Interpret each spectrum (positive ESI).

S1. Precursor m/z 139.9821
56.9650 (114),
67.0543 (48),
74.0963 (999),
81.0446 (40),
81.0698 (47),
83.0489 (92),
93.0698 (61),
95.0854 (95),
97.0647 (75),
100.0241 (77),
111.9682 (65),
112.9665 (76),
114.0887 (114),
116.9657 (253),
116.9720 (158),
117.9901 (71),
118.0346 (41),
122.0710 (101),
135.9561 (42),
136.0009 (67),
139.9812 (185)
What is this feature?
Likely inorganic or metal-containing ion. This scan alone may not settle the call. Eluted at 14 s.

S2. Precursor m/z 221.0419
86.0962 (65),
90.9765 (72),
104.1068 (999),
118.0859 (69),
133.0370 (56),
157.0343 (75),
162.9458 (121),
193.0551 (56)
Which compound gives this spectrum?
Ion formula probably C6H14KO6+. This ion alone may not settle the call. Some main peaks are unassigned, so the spectrum may be mixed. Eluted at 15 s.

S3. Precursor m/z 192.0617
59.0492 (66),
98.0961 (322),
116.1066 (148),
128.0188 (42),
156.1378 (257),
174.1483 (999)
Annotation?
Fragments with one fitting formula: 59.0492 C3H7O+. Eluted at 15 s.

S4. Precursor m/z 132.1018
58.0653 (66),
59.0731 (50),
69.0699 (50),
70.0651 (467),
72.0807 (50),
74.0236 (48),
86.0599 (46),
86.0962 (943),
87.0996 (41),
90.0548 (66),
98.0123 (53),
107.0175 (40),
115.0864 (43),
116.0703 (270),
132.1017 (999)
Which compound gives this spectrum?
Tentatively Leucine, CC(C)CC(N)C(=O)O or a related isomer (C6H13NO2, [M+H]+). Class: Carboxylic acids and derivatives. Eluted at 16 s.
Peak formulas, by exact mass: m/z 58.0653 C3H8N+ (loss of C3H6O2) | m/z 69.0699 C5H9+ (loss of CH5NO2) | m/z 70.0651 C4H8N+ (loss of C2H6O2) | m/z 72.0807 C4H10N+ (loss of C2H4O2) | m/z 74.0236 C2H4NO2+ (loss of C4H10) | m/z 86.0599 C4H8NO+ (loss of C2H6O) | m/z 86.0962 C5H12N+ (loss of CH2O2) | m/z 90.0548 C3H8NO2+ (loss of C3H6) | m/z 116.0703 C5H10NO2+ (loss of CH4) | m/z 132.1017 C6H14NO2+ precursor
Candidates for C6H13NO2 [M+H]+, with the chance of each: Leucine, CC(C)CC(N)C(=O)O, p=65% | Isoleucine, CCC(C)C(N)C(=O)O, p=3% | other, p=32%

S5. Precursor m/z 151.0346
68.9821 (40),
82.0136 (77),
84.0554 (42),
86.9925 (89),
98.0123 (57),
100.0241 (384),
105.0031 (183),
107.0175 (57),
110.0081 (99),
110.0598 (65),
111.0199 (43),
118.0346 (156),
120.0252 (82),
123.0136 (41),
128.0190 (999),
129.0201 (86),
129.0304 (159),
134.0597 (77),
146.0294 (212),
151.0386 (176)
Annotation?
Reads as magnesium adduct ion (MgC5H7N2O2+). Eluted at 17 s.

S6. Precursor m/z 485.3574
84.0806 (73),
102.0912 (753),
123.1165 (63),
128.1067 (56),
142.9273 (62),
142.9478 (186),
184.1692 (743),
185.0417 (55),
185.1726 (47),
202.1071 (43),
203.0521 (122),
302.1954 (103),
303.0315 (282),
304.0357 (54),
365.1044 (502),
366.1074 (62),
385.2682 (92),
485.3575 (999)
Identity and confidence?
Ion C26H49N2O6+, likely [M+H]+ of C26H48N2O6; structure open. This scan alone may not settle the call. Eluted at 17 s.
Peak formulas, by exact mass: m/z 84.0806 C5H10N+ | m/z 102.0912 C5H12NO+ | m/z 123.1165 C9H15+ | m/z 128.1067 C7H14NO+ | m/z 184.1692 C11H22NO+ | m/z 202.1071 C9H16NO4+ | m/z 302.1954 C15H28NO5+ | m/z 385.2682 C20H37N2O5+ | m/z 485.3575 C26H49N2O6+ precursor
Candidates for C26H48N2O6 [M+H]+, with the chance of each: CC1(C)CC(OC(=O)CCC(=O)OC2CC(C)(C)N(CCO)C(C)(C)C2)CC(C)(C)N1CCO, p=44% | CCON1C(C)(C)CC(OC(=O)CCC(=O)OC2CC(C)(C)N(OCC)C(C)(C)C2)CC1(C)C, p=5% | other, p=51%

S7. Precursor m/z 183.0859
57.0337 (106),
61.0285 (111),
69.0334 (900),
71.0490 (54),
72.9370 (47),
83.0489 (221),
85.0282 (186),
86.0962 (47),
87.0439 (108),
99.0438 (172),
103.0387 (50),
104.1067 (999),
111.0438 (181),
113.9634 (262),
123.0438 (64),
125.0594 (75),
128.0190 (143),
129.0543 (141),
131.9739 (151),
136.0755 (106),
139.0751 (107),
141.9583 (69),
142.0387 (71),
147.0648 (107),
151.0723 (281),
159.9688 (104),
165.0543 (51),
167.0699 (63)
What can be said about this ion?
Composition C6H15O6+; not identified further. Eluted at 18 s.
Peak formulas, by exact mass: m/z 57.0337 C3H5O+ | m/z 61.0285 C2H5O2+ | m/z 69.0334 C4H5O+ | m/z 71.0490 C4H7O+ | m/z 83.0489 C5H7O+ | m/z 85.0282 C4H5O2+ (loss of C2H10O4) | m/z 87.0439 C4H7O2+ (loss of C2H8O4) | m/z 99.0438 C5H7O2+ (loss of CH8O4) | m/z 103.0387 C4H7O3+ (loss of C2H8O3) | m/z 111.0438 C6H7O2+ (loss of H8O4) | m/z 129.0543 C6H9O3+ (loss of 3 H2O) | m/z 147.0648 C6H11O4+ (loss of 2 H2O)

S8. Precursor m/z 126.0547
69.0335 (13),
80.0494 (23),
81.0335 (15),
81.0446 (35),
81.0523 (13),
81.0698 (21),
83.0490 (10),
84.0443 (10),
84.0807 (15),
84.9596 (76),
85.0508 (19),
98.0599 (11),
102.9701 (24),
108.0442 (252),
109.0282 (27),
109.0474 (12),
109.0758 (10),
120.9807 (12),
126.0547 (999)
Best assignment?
Ion C6H8NO2+, likely [M+H]+ of C6H7NO2; structure open. This scan alone may not settle the call. Eluted at 18 s.
Peak formulas, by exact mass: m/z 69.0335 C4H5O+ (loss of C2H3NO) | m/z 80.0494 C5H6N+ (loss of CH2O2) | m/z 81.0335 C5H5O+ (loss of CH3NO) | m/z 83.0490 C5H7O+ (loss of HNCO) | m/z 84.0443 C4H6NO+ (loss of C2H2O) | m/z 98.0599 C5H8NO+ (loss of CO) | m/z 108.0442 C6H6NO+ (loss of H2O) | m/z 109.0282 C6H5O2+ (loss of NH3) | m/z 126.0547 C6H8NO2+ precursor

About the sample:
Study organism: Alternaria
MS platform: Q Exactive
Time: 3 weeks
Material: fungal culture extract
Extract: ethyl acetate
Method: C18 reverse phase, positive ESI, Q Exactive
Dataset: Chemical and Genetic Fungal Diversity
Keywords: LCMS, ALTERNARIA
Repository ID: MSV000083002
